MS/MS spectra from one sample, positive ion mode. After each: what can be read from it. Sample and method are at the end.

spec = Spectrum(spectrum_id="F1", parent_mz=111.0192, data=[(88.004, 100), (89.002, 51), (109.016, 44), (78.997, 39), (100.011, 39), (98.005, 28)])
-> Ion formula probably C2H8O3P+. This scan alone may not settle the call. Some main peaks are unassigned, so the spectrum may be mixed. Retention time: 12.9 min.

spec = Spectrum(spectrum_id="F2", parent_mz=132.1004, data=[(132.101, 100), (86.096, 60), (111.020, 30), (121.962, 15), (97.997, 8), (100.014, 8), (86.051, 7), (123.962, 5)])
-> Mass differences fit CH2O2 to 86.096. Ion C6H14NO2+, likely [M+H]+ of C6H13NO2; structure open. Retention time: 12.9 min.

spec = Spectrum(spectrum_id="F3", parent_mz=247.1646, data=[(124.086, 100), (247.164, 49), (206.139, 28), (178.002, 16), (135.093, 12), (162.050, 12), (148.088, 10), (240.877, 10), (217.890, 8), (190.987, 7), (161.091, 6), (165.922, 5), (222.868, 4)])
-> Ion formula probably C12H19N6+. This scan alone may not settle the call. Retention time: 12.9 min.

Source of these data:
Organism or sample type: Mus musculus
Acquired on: maXis
This injection: health: autism spectrum disorder model
Title: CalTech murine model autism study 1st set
